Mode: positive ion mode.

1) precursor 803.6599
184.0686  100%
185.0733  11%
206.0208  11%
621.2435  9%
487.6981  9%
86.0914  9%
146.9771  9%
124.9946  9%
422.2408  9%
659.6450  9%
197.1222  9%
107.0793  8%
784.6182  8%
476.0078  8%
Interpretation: Ion formula probably C45H92N2O7P+. Observed at 7.1 min.

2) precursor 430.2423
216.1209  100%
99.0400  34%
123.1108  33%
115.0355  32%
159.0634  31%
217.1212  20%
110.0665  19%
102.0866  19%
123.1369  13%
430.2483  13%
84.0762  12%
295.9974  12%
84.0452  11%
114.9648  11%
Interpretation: Ion formula probably C21H36NO8+. A better scan would help confirm this. Some main peaks are unassigned, so the spectrum may be mixed. Observed at 3.7 min.

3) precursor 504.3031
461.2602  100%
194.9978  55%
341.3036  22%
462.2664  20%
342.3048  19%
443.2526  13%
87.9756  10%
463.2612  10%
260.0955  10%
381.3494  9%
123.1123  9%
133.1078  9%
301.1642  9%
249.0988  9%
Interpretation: Probably LPE 18:0, C23H48NO7P, as [M+Na]+. Observed at 7.3 min.

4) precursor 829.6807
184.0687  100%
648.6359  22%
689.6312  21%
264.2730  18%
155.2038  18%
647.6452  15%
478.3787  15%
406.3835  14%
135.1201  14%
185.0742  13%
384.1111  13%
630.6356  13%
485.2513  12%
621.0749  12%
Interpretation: Ion formula probably C47H94N2O7P+. Observed at 7.0 min.

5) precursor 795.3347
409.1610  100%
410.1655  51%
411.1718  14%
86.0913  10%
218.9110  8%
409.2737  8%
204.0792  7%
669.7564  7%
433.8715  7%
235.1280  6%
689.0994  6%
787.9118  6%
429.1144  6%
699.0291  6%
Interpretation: Ion formula probably C44H52NaO12+. Another ion of the same compound would help confirm this. Observed at 5.7 min.

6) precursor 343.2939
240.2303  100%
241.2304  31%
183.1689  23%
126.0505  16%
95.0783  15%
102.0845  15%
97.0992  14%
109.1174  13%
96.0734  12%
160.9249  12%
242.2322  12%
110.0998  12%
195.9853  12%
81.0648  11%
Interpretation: Ion formula probably C19H39N2O3+. Some main peaks are unassigned, so the spectrum may be mixed. Observed at 5.4 min.

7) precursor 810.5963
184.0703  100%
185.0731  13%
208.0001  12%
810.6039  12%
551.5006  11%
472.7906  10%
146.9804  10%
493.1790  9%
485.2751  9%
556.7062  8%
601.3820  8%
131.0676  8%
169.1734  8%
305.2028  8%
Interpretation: Assigned ions: 601.3820 C32H58O8P+, 551.5006 C35H67O4+, 208.0001 C5H7NO6P+. Ion formula probably C46H85NO8P+. Observed at 6.9 min.

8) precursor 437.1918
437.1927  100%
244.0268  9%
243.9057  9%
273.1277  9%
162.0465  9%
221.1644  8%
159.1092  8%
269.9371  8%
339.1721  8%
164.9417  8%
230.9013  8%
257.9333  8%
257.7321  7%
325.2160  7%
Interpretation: Ion formula probably C24H30NaO6+. A better scan would help confirm this. Observed at 6.0 min.

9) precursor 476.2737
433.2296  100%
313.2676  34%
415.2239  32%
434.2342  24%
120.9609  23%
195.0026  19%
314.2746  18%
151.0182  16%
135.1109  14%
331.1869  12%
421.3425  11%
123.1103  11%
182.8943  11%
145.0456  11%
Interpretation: A weak lead: LPE 16:0, C21H44NO7P, [M+Na]+. Observed at 6.7 min.

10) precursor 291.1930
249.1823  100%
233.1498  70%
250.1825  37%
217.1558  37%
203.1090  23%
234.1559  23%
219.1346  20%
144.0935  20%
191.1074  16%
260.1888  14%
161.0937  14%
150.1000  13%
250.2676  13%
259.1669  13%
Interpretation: Precursor loses CH4O to 259.1669, C2H2O to 249.1823. Ion formula C18H27O3+; adduct and structure open. A better scan would help confirm this. Some main peaks are unassigned, so the spectrum may be mixed. Observed at 6.6 min.

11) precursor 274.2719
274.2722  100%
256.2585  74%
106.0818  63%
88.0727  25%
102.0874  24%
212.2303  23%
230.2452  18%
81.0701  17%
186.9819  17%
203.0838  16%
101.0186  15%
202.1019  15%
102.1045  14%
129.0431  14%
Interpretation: Ion formula C16H36NO2+; adduct and structure open. A better scan would help confirm this. Some main peaks are unassigned, so the spectrum may be mixed. Observed at 5.6 min.

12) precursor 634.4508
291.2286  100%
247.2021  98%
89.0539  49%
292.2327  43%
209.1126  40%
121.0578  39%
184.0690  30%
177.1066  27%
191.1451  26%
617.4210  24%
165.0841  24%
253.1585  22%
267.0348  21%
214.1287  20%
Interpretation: Precursor loses NH3 to 617.4210. Ion formula probably C33H64NO10+. A better scan would help confirm this. Some main peaks are unassigned, so the spectrum may be mixed. Observed at 7.3 min.

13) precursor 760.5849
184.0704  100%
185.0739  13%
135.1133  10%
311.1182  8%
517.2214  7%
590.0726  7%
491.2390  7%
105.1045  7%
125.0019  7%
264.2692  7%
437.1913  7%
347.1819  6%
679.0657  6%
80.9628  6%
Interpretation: Ion formula C42H83NO8P+; adduct and structure open. Observed at 6.4 min.

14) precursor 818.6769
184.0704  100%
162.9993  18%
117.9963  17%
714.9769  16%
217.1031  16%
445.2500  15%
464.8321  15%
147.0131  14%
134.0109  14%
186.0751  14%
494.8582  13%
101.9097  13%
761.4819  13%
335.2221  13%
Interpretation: Ion formula probably C46H94N2O7P+. The selected precursor is its M+1 isotope peak. Observed at 6.3 min.

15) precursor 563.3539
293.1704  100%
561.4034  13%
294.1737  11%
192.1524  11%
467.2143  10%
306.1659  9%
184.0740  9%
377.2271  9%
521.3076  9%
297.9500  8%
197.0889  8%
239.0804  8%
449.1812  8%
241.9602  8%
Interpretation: Ion formula C30H52NaO8+; adduct and structure open. A better scan would help confirm this. Observed at 7.6 min.

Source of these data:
Study organism: Homo sapiens
Acquired on: maXis
Preparation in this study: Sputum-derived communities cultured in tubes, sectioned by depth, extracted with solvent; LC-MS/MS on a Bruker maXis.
Sample metadata: material: sputum culture section; treatment: tobramycin
Title: 3D WinCF Tubes
Keywords: cystic fibrosis
